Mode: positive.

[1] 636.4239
    [109.1029, 10]
    [115.0394, 9] [C5H7O3+]
    [125.0993, 12]
    [182.8935, 10]
    [184.0728, 100]
    [301.9695, 11]
    [303.9617, 9]
    [439.7711, 9]
    [447.8418, 7]
    [459.4731, 7]
    [473.8927, 9]
    [479.3307, 7]
    [541.1870, 9]
    [555.0375, 10]
    [563.3628, 8]
    [565.4858, 8]
    [616.9667, 8]
    [636.4208, 10] [C32H63NO9P+ precursor]
What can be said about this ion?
A weak lead: PS O-26:1, C32H62NO9P, [M+H]+. Estimated probability 0.56. Eluted at 8.0 min.

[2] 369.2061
    [103.0524, 7]
    [115.0550, 8] [C9H7+]
    [119.0854, 100] [C9H11+]
    [120.0892, 10]
    [131.0877, 7]
    [133.0666, 9]
    [135.0868, 7]
    [233.9704, 8]
    [251.0742, 7]
    [276.0060, 8]
    [280.2910, 8]
    [287.9966, 7]
    [288.9870, 12]
    [292.0365, 7]
    [299.9910, 8]
    [308.9567, 7]
    [313.9406, 7]
    [353.9571, 10]
Annotation?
Ion formula probably C23H29O4+. Estimated probability 0.56. Eluted at 8.1 min.

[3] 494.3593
    [155.0094, 15] [C3H8O5P+]
    [212.2418, 7]
    [267.1583, 10]
    [268.1730, 7]
    [285.1712, 20]
    [299.8832, 6]
    [303.1804, 10]
    [322.3461, 100] [C22H44N+]
    [323.3503, 36]
    [324.3556, 11]
    [340.3544, 44] [C22H46NO+]
    [341.3628, 15]
    [401.1583, 6]
    [420.3249, 15] [C22H47NO4P+ loss of C3H6O2]
    [420.3555, 7] [C23H51NO3P+ loss of C2H2O3]
    [476.3415, 9]
    [477.3539, 13]
    [494.3552, 30] [C25H53NO6P+ precursor]
What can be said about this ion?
Probably LPE O-20:1, C25H52NO6P, as [M+H]+. Estimated probability 0.90. Eluted at 8.7 min.

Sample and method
Sample origin: Homo sapiens
Instrument: maXis
Preparation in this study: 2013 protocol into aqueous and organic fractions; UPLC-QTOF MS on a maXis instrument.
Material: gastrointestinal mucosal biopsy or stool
Method: organic extract, maXis
Title: Human dataset
Keywords: Human, Gastrointestinal tract
